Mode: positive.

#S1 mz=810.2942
>20%: 268.1175 [C13H18NO5+],250.1066 [C13H16NO4+],810.2943 [precursor],472.1587 | 5-20%: 778.2878,236.0913 [C12H14NO4+],503.1788 [C25H29NO10+•],193.1098 [C11H15NO2+•],471.1529,745.6835
Best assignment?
Ion formula probably C39H49NNaO16+. This ion alone may not settle the call. Observed at 316 s.

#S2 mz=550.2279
>20%: 550.2272 [precursor],310.0915 [C14H16NO7+],266.1018 [C13H16NO5+] | 5-20%: 252.0860 [C12H14NO5+],292.0811 [C14H14NO6+],135.0438 [C8H7O2+],167.0702 [C9H11O3+],384.1640 [C18H26NO8+ loss of C9H10O3],366.1541 [C18H24NO7+ loss of C9H12O4],518.2001 [C26H32NO10+ loss of CH4O]
What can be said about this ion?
Ion formula probably C27H36NO11+. A better scan would help confirm this. Observed at 317 s.

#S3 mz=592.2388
>20%: 592.2378 [precursor],352.1019 [C16H18NO8+] | 5-20%: 308.1124 [C15H18NO6+],167.0702 [C9H11O3+],178.0862 [C10H12NO2+],135.0439 [C8H7O2+],294.0966 [C14H16NO6+],334.0916 [C16H16NO7+],426.1741 [C20H28NO9+ loss of C9H10O3],408.1656 [C20H26NO8+ loss of C9H12O4]
Annotation?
Ion formula probably C29H38NO12+. A better scan would help confirm this. Observed at 318 s.

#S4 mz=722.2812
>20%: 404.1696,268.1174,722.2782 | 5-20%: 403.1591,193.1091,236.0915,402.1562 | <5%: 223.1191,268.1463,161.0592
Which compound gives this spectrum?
No formula scored well. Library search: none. Observed at 318 s.

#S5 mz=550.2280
>20%: 137.0595 [C8H9O2+],550.2271 [precursor],310.0915 [C14H16NO7+] | 5-20%: 266.1012 [C13H16NO5+],115.0389 [C5H7O3+],167.0705 [C9H11O3+],133.0499 [C5H9O4+],292.0825,252.0863 [C12H14NO5+],179.0708 [C10H11O3+]
Which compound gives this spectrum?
Ion formula probably C27H36NO11+. Observed at 318 s.

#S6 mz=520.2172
>20%: 310.0915 [C14H16NO7+],520.2167 [precursor] | 5-20%: 266.1017 [C13H16NO5+],252.0859 [C12H14NO5+],280.0811 [C13H14NO6+],137.0596 [C8H9O2+],292.0803 [C14H14NO6+],446.1435 [C22H24NO9+ loss of C4H10O] | <5%: 294.0964 [C14H16NO6+],366.1538 [C18H24NO7+ loss of C8H10O3]
What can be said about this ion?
Ion formula probably C26H34NO10+. This ion alone may not settle the call. Observed at 319 s.

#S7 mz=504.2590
>20%: 504.2587 [precursor],352.2112 [C19H30NO5+ loss of C8H8O3] | 5-20%: 278.1384 [C15H20NO4+],234.1482 [C14H20NO2+],430.1848 [C23H28NO7+ loss of C4H10O] | <5%: 164.0705 [C9H10NO2+],120.0808 [C8H10N+],220.1348,114.1401
Identity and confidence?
C27H38NO8+; most likely C27H37NO8 as [M+H]+. No structure assigned. Class: Benzene and substituted derivatives. Observed at 319 s.

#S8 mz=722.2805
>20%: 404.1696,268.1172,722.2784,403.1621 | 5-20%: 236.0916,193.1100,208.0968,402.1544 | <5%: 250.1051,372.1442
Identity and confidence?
Ranked ion formulas (unconfirmed): C38H44NO13+ (score 0.40, explains 93%). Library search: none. Observed at 319 s.

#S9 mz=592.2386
>20%: 592.2377 [precursor],352.1020 [C16H18NO8+] | 5-20%: 308.1121 [C15H18NO6+],167.0701 [C9H11O3+],294.0962 [C14H16NO6+],178.0860 [C10H12NO2+],334.0908 [C16H16NO7+],135.0438 [C8H7O2+],408.1644 [C20H26NO8+ loss of C9H12O4],426.1727
Which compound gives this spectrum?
Ion formula probably C29H38NO12+. A better scan would help confirm this. Observed at 320 s.

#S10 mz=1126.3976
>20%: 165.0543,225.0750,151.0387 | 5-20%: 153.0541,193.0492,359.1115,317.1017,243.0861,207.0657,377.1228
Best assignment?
By mass alone: 153.0541 C8H9O3+. No formula scored well. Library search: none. Observed at 321 s.

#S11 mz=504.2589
>20%: 504.2585 [precursor],352.2113 [C19H30NO5+ loss of C8H8O3] | 5-20%: 278.1382 [C15H20NO4+],234.1487 [C14H20NO2+] | <5%: 430.1859 [C23H28NO7+ loss of C4H10O],164.0702 [C9H10NO2+],120.0807 [C8H10N+],260.1283,501.6032
Annotation?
C27H38NO8+; most likely C27H37NO8 as [M+H]+. No structure assigned. Class: Benzene and substituted derivatives. Observed at 321 s.

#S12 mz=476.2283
>20%: 476.2272 [precursor],268.1174 [C13H18NO5+] | 5-20%: 153.0543 [C8H9O3+],151.0388 [C8H7O3+],236.0909 [C12H14NO4+],250.1073 [C13H16NO4+],264.1225 [C14H18NO4+],192.1015 [C11H14NO2+] | <5%: 165.0545 [C9H9O3+],152.0423
What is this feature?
Ion formula probably C25H34NO8+. Observed at 322 s.

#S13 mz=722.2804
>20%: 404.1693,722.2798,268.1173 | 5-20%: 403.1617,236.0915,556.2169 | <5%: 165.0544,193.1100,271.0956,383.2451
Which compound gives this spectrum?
Ranked ion formulas (unconfirmed): C38H44NO13+ (score 0.45, explains 83%). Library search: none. Observed at 323 s.

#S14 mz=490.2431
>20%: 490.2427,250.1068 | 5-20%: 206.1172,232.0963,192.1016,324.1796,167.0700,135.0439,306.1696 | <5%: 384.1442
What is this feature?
Ranked ion formulas (unconfirmed): C26H36NO8+ (score 0.87, explains 89%). Assuming C26H36NO8+: fragment formulas: 324.1796 C17H26NO5+, 306.1696 C17H24NO4+, 250.1068 C13H16NO4+, 232.0963 C13H14NO3+, 206.1172 C12H16NO2+, 192.1016 C11H14NO2+, 167.0700 C9H11O3+, 135.0439 C8H7O2+. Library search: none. Observed at 324 s.

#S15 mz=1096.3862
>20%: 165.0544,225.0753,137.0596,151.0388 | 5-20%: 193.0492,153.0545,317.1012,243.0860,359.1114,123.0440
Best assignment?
By mass alone: 153.0545 C8H9O3+, 123.0440 C7H7O2+. No formula scored well. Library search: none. Observed at 324 s.

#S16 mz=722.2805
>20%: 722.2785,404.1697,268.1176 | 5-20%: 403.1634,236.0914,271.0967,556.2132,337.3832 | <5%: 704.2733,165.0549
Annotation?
Ranked ion formulas (unconfirmed): C38H44NO13+ (score 0.76, explains 78%). The first would be C38H43NO13 as [M+H]+. Assuming C38H44NO13+: peaks explained: 404.1697 C21H26NO7+, 271.0967 C16H15O4+, 268.1176 C13H18NO5+, 236.0914 C12H14NO4+, 165.0549 C9H9O3+. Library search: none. Observed at 325 s.

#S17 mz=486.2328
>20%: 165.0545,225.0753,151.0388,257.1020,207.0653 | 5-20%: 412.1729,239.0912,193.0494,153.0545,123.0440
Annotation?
Ranked ion formulas (unconfirmed): C23H36NO10+ (score 0.83, explains 79%). The first would be C23H32O10 as [M+NH4]+. Assuming C23H36NO10+: main product ions: 257.1020 C12H17O6+, 239.0912 C12H15O5+, 225.0753 C11H13O5+, 207.0653 C11H11O4+, 193.0494 C10H9O4+, 165.0545 C9H9O3+, 153.0545 C8H9O3+, 151.0388 C8H7O3+, 123.0440 C7H7O2+. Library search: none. Observed at 326 s.

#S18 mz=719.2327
>20%: 271.0959 [C16H15O4+],165.0545 [C9H9O3+],421.1279 [C24H21O7+],453.1546 [C25H25O8+],137.0594 [C8H9O2+],289.1060 [C16H17O5+] | 5-20%: 257.0806 [C15H13O4+],645.1929,413.1230 [C22H21O8+],133.0650 [C9H9O+]
Identity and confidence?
Ion formula probably C38H39O14+. Observed at 326 s.

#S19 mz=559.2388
>20%: 137.0597 [C8H9O2+],151.0390 [C8H7O3+],138.0627,357.0902,165.0542 [C9H9O3+],169.1220 [C10H17O2+],211.0594 [C10H11O5+],187.1324 [C10H19O3+],123.1166 [C9H15+],285.0695
Best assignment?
Ion formula probably C26H39O13+. Observed at 327 s.
Possible structures for C26H38O13 [M+H]+ (probability): C=CC1C(OC2OC(COC(=O)C(C)=CCCC(C)CCO)C(O)C(O)C2O)OC=C(C(=O)O)C1CC(=O)O: 10%; CC=C1C(OC2OC(CO)C(O)C(O)C2O)OC=C2C(=O)OCC(C)C3(O)C(O)CC(C)C3COC(=O)CC21: 4%; none of these: 86%

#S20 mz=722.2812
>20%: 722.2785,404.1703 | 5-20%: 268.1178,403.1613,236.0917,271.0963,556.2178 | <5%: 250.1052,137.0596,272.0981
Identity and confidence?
By mass alone: 137.0596 C8H9O2+. Ranked ion formulas (unconfirmed): C38H44NO13+ (score 0.24, explains 100%). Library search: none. Observed at 327 s.

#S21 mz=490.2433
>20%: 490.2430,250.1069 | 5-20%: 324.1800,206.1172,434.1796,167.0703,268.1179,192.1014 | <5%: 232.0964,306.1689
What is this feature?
Neutral losses: C4H8 to 434.1796. Ranked ion formulas (unconfirmed): C26H36NO8+ (score 0.78, explains 86%). Assuming C26H36NO8+: assigned ions: 434.1796 C22H28NO8+, 324.1800 C17H26NO5+, 306.1689 C17H24NO4+, 268.1179 C13H18NO5+, 250.1069 C13H16NO4+, 232.0964 C13H14NO3+, 206.1172 C12H16NO2+, 192.1014 C11H14NO2+, 167.0703 C9H11O3+. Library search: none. Observed at 327 s.

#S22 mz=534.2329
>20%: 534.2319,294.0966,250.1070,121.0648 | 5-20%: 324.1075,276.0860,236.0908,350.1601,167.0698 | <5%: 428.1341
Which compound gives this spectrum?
Ranked ion formulas (unconfirmed): C27H36NO10+ (score 0.81, explains 88%). Assuming C27H36NO10+: main product ions: 350.1601 C18H24NO6+, 324.1075 C15H18NO7+, 294.0966 C14H16NO6+, 276.0860 C14H14NO5+, 250.1070 C13H16NO4+, 236.0908 C12H14NO4+, 167.0698 C9H11O3+, 121.0648 C8H9O+. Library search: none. Observed at 328 s.

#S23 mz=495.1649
>20%: 165.0544 [C9H9O3+],421.1273 [C24H21O7+ loss of C3H6O2],271.0959 [C16H15O4+],133.0647 [C9H9O+],453.1539 [C25H25O8+ loss of C2H2O] | 5-20%: 137.0596 [C8H9O2+],257.0800 [C15H13O4+],286.0827 [C16H14O5+•],151.0387 [C8H7O3+],253.0848 [C16H13O3+]
What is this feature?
Ion formula probably C27H27O9+. Observed at 329 s.

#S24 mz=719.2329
>20%: 271.0960 [C16H15O4+],165.0542 [C9H9O3+],289.1062 [C16H17O5+],421.1289 [C24H21O7+] | 5-20%: 133.0648 [C9H9O+],453.1557,137.0593 [C8H9O2+],257.0803 [C15H13O4+],256.0724,645.1887
Annotation?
Ion formula probably C38H39O14+. Observed at 329 s.

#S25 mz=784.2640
>20%: 225.0753 [C11H13O5+],345.0960 [C18H17O7+],243.0863 [C11H15O6+],211.0599 [C10H11O5+] | 5-20%: 139.0389 [C7H7O3+] | <5%: 135.0441 [C8H7O2+],377.1230 [C19H21O8+],183.0652,167.0701,163.9317
What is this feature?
C35H46NO19+; most likely C35H42O19 as [M+NH4]+. No structure assigned. Observed at 330 s.

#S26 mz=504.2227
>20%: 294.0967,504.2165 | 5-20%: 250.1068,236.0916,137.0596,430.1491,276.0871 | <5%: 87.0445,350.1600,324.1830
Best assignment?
Ranked ion formulas (unconfirmed): C26H34NO9+ (score 0.89, explains 86%). Assuming C26H34NO9+: assigned ions: 430.1491 C22H24NO8+, 294.0967 C14H16NO6+, 276.0871 C14H14NO5+, 250.1068 C13H16NO4+, 236.0916 C12H14NO4+, 137.0596 C8H9O2+. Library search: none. Observed at 331 s.

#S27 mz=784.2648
>20%: 225.0754 [C11H13O5+],345.0962 [C18H17O7+],243.0858 [C11H15O6+],211.0593 [C10H11O5+] | 5-20%: 377.1233 [C19H21O8+],139.0388 [C7H7O3+] | <5%: 183.0647 [C9H11O4+],137.0594 [C8H9O2+],165.0537,193.0496
Best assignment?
C35H46NO19+; most likely C35H42O19 as [M+NH4]+. No structure assigned. Observed at 331 s.

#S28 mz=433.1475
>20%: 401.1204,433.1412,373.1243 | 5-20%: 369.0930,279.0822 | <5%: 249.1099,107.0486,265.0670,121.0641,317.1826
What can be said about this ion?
Neutral losses: CH4O to 401.1204. Ranked ion formulas (unconfirmed): C20H26NaO9+ (score 0.11, explains 75%). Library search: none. Observed at 333 s.

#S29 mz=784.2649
>20%: 225.0753 [C11H13O5+],345.0963 [C18H17O7+],211.0594 [C10H11O5+] | 5-20%: 243.0860 [C11H15O6+],137.0596 [C8H9O2+],139.0387 [C7H7O3+],165.0546 [C9H9O3+] | <5%: 113.8846,151.0384,612.3125
Best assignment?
C35H46NO19+; most likely C35H42O19 as [M+NH4]+. No structure assigned. Observed at 333 s.

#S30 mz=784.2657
>20%: 225.0753 [C11H13O5+],243.0860 [C11H15O6+],345.0960 [C18H17O7+],211.0600 [C10H11O5+] | 5-20%: 139.0391 [C7H7O3+] | <5%: 377.1215,165.0549,137.0599,618.7291,125.0235
Which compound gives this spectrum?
C35H46NO19+; most likely C35H42O19 as [M+NH4]+. No structure assigned. Observed at 334 s.

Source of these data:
Species: Olea europaea
Instrument: Orbitrap Fusion
Study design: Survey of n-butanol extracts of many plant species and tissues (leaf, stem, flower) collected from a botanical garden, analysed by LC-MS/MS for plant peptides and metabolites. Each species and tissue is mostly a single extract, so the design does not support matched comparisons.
Setting: botanical garden, adult live plants
Material: stem
Study: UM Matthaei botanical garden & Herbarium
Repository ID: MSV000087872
